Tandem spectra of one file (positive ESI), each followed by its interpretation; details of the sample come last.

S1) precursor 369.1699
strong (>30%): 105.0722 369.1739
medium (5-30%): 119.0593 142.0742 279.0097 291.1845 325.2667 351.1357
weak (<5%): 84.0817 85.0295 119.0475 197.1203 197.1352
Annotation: By mass alone: 85.0295 C4H5O2+, 84.0817 C5H10N+. Retention 0.6 min.

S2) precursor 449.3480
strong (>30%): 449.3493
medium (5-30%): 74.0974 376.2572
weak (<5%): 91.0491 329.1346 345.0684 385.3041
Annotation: By mass alone: 74.0974 C4H12N+. Candidate ion formulas, none certain: C25H45N4O3+ (62% of fragment height). Retention 0.6 min.

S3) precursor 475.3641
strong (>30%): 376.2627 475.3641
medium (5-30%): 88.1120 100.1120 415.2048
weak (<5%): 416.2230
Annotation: By mass alone: 100.1120 C6H14N+, 88.1120 C5H14N+. Retention 0.6 min.

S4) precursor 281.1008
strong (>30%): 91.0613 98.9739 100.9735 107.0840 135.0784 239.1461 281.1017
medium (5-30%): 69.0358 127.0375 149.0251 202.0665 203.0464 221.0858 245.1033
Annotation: Not annotated. Retention 0.6 min.

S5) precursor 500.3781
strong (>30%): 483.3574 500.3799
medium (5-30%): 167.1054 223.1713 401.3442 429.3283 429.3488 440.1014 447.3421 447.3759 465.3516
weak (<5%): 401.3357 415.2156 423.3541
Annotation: Best ion formula, uncertain: C24H54NO9+. This scan alone may not settle the call. Retention 0.6 min.

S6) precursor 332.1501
strong (>30%): 149.0596 [C9H9O2+ from *CCOC(=O)c1ccccc1]
medium (5-30%): 105.0342 [C7H5O+ benzoyl] 315.1233 [C18H19O5+ (loss of NH3)] 332.1472 [C18H22NO5+ precursor]
Annotation: [M+NH4]+ of C18H18O5, probably Diethylene glycol dibenzoate, O=C(OCCOCCOC(=O)c1ccccc1)c1ccccc1. Likely class: Benzene and substituted derivatives. Retention 0.7 min.
Candidates for C18H18O5 [M+NH4]+, with the chance of each: Diethylene glycol dibenzoate, O=C(OCCOCCOC(=O)c1ccccc1)c1ccccc1: 0.87 | none of these: 0.13

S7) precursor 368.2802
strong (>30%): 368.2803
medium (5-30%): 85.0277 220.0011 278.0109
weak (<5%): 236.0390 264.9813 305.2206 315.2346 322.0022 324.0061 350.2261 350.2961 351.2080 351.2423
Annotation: Best ion formula, uncertain: C21H38NO4+. This scan alone may not settle the call. Retention 0.7 min.

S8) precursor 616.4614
strong (>30%): 616.4624 [C30H66NO11+ precursor]
medium (5-30%): 175.1314 233.1769 [C15H23NO+•] 599.4393 [C30H63O11+ (loss of NH3)]
weak (<5%): 59.0504 117.0911 [C6H13O2+] 291.2158 [C15H31O5+] 349.2617 407.2998 556.2627 557.1608 614.4966
Annotation: [M+NH4]+ of C30H62O11, probably PPG (10), CC(O)COC(C)COC(C)COC(C)COC(C)COC(C)COC(C)COC(C)COC(C)COC(C)CO. This scan alone may not settle the call. Retention 0.7 min.
Candidates for C30H62O11 [M+NH4]+, with the chance of each: PPG (10), CC(O)COC(C)COC(C)COC(C)COC(C)COC(C)COC(C)COC(C)COC(C)COC(C)CO: 0.72 | CC(O)COC(C)COC(C)COC(C)COC(C)COCC(C)OCC(C)OCC(C)OCC(C)OCC(C)O: 0.04 | none of these: 0.24

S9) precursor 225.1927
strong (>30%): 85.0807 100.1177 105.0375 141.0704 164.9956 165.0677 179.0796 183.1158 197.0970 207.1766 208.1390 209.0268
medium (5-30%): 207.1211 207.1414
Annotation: No confident match or formula. Retention 0.7 min.

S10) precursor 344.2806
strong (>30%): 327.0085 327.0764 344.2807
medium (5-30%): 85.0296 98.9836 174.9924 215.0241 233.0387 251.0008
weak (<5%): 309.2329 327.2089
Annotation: The ion is C19H38NO4+. Some main peaks are unassigned, so the spectrum may be mixed. Retention 0.7 min.

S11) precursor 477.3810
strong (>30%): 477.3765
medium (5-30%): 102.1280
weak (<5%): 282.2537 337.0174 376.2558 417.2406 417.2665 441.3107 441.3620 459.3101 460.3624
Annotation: Neutral losses: 2 H2O to 441.3620. By mass alone: 102.1280 C6H16N+. Retention 0.7 min.

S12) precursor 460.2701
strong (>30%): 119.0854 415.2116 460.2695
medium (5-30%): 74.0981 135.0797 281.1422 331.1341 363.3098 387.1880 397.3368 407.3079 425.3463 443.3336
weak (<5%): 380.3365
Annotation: Neutral losses: C2H7N to 415.2116. By mass alone: 119.0854 C9H11+. Candidate ion formulas, none certain: C26H38NO6+ (44% of fragment height). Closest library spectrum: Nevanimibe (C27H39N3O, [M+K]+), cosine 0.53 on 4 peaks; too weak to name it. Retention 0.8 min.

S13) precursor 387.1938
strong (>30%): 175.0142 331.1296 [C17H19N2O5+ (loss of C4H8)] 387.1925 [C21H27N2O5+ precursor]
medium (5-30%): 231.0773 [C12H11N2O3+] 275.0661 [C13H11N2O5+]
weak (<5%): 370.1833
Annotation: Best ion formula, uncertain: C21H27N2O5+. This scan alone may not settle the call. Retention 0.8 min.

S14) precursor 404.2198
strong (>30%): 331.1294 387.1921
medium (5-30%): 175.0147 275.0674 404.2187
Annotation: Likely metal adduct ion. Retention 0.8 min.

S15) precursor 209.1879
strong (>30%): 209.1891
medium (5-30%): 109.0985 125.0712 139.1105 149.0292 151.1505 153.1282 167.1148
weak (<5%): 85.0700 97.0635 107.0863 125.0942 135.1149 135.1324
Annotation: Unassigned. Retention 0.8 min.

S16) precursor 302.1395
strong (>30%): 246.0756 [C13H12NO4+ (loss of C4H8)] 274.1069 [C15H16NO4+ (loss of C2H4)] 302.1392 [C17H20NO4+ precursor]
medium (5-30%): 105.0325 [C7H5O+] 163.0757 [C10H11O2+] 200.0703 [C12H10NO2+] 267.2094 285.2057
weak (<5%): 202.0837 228.0666 [C13H10NO3+ (loss of C4H10O)] 267.2314 285.1143
Annotation: Ion C17H20NO4+, likely [M+H]+ of C17H19NO4; structure open. Retention 0.8 min.

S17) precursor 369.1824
strong (>30%): 313.1185 [C17H17N2O4+ (loss of C4H8)] 369.1801 [C21H25N2O4+ precursor]
medium (5-30%): 83.0496 [C5H7O+] 227.0472 257.0602 279.0158 309.1771 333.2609 351.2797 351.3153
weak (<5%): 57.0759 175.0107
Annotation: Best ion formula, uncertain: C21H25N2O4+. This scan alone may not settle the call. Retention 0.8 min.

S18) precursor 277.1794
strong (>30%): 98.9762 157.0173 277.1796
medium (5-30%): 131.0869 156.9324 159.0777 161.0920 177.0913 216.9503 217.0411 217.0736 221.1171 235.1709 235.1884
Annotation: Best ion formula, uncertain: C17H25O3+. This ion alone may not settle the call. Retention 0.9 min.

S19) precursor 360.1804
strong (>30%): 163.0750 [C10H11O2+]
medium (5-30%): 105.0337 [C7H5O+] 343.1528 [C20H23O5+ (loss of NH3)] 360.1810 [C20H26NO5+ precursor]
Annotation: Tentatively Di(propylene glycol) dibenzoate, CC(COCC(C)OC(=O)c1ccccc1)OC(=O)c1ccccc1 or a related isomer (C20H22O5, [M+NH4]+). Retention 0.9 min.
Candidates for C20H22O5 [M+NH4]+, with the chance of each: Di(propylene glycol) dibenzoate, CC(COCC(C)OC(=O)c1ccccc1)OC(=O)c1ccccc1: 0.40 | 3-(3-benzoyloxypropoxy)propyl benzoate, O=C(OCCCOCCCOC(=O)c1ccccc1)c1ccccc1: 0.08 | 2-(2-benzoyloxypropoxy)propyl benzoate, CC(COC(=O)c1ccccc1)OCC(C)OC(=O)c1ccccc1: 0.04 | 2-(1-benzoyloxypropan-2-yloxy)propyl benzoate, CC(COC(=O)c1ccccc1)OC(C)COC(=O)c1ccccc1: 0.03 | none of these: 0.45

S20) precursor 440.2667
strong (>30%): 180.9800 [C4H5O6S+] 198.9895 [C4H7O7S+] 423.2411 [C20H39O7S+ (loss of NH3)] 440.2708 [C20H42NO7S+ precursor]
medium (5-30%): 57.0721 71.0882 99.0083 [C4H3O3+] 113.1345 311.1154 [C12H23O7S+] 311.1343 321.2072 339.2093 379.9121 423.2829
Annotation: [M+NH4]+ of C20H38O7S, probably Docusate, CCCCC(CC)COC(=O)CC(C(=O)OCC(CC)CCCC)S(=O)(=O)O. Retention 1.0 min.
Candidates for C20H38O7S [M+NH4]+, with the chance of each: Docusate, CCCCC(CC)COC(=O)CC(C(=O)OCC(CC)CCCC)S(=O)(=O)O: 0.75 | 1,4-dioctoxy-1,4-dioxobutane-2-sulfonic acid, CCCCCCCCOC(=O)CC(C(=O)OCCCCCCCC)S(=O)(=O)O: 0.04 | none of these: 0.21

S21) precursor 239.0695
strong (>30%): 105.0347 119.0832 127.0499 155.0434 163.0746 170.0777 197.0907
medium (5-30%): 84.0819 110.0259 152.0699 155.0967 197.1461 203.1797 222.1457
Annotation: Neutral losses: C5H7NO3 to 110.0259. Retention 1.0 min.

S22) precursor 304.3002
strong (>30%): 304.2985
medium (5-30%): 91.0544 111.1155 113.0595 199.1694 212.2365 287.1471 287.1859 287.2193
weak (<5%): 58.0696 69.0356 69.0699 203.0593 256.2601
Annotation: Best ion formula, uncertain: C21H38N+. Retention 1.1 min.

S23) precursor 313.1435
strong (>30%): 91.0549 [C7H7+] 149.0229 [C8H5O3+] 313.1446 [C19H21O4+ precursor]
medium (5-30%): 205.0856 [C12H13O3+]
Annotation: [M+H]+ of C19H20O4; probably Benzyl butyl phthalate, CCCCOC(=O)c1ccccc1C(=O)OCc1ccccc1 or a near isomer. Retention 1.1 min.
Candidates for C19H20O4 [M+H]+, with the chance of each: Benzyl butyl phthalate, CCCCOC(=O)c1ccccc1C(=O)OCc1ccccc1: 0.45 | none of these: 0.55

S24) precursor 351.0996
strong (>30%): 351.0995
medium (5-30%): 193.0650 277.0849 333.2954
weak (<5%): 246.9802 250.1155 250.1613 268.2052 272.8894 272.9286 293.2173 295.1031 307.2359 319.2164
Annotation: The ion is C19H20KO4+. This ion alone may not settle the call. Retention 1.1 min.

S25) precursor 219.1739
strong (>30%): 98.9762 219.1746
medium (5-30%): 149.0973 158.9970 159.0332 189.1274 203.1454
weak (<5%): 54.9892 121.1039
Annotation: Best ion formula, uncertain: C15H23O+. The call may need more than this one scan. Some main peaks are unassigned, so the spectrum may be mixed. Retention 1.1 min.

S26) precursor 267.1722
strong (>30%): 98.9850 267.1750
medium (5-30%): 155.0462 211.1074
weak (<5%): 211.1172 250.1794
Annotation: Candidate ion formulas, none certain: C12H28O4P+ (37% of fragment height). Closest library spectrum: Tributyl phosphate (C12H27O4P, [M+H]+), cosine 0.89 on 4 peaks; too weak to name it. Retention 1.1 min.

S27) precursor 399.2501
strong (>30%): 399.2516 [C18H40O7P+ precursor]
medium (5-30%): 199.0724 [C6H16O5P+] 256.9662 299.1611 [C12H28O6P+ from *OP(=O)(OCCOCCCC)OCCOCCCC] 338.9651
weak (<5%): 57.0728 85.0324 101.0988 143.0089 173.1509 243.0963 339.1732 340.2623 382.2953
Annotation: [M+H]+ of C18H39O7P, probably Tri(butoxyethyl)phosphate, CCCCOCCOP(=O)(OCCOCCCC)OCCOCCCC. Likely class: Organic phosphoric acids and derivatives. Retention 1.2 min.
Candidates for C18H39O7P [M+H]+, with the chance of each: Tri(butoxyethyl)phosphate, CCCCOCCOP(=O)(OCCOCCCC)OCCOCCCC: 0.74 | none of these: 0.26

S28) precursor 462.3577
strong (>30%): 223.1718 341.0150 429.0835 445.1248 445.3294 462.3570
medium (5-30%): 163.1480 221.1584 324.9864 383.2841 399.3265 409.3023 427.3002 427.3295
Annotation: Best ion formula, uncertain: C28H48NO4+. This scan alone may not settle the call. Some main peaks are unassigned, so the spectrum may be mixed. Retention 1.2 min.

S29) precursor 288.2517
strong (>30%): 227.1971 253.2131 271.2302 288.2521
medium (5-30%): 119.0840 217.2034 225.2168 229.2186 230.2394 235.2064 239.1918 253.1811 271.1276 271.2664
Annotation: The ion is C16H34NO3+. This scan alone may not settle the call. Retention 1.2 min.

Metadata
Sample origin: Homo sapiens
This injection: material: plasma
Title: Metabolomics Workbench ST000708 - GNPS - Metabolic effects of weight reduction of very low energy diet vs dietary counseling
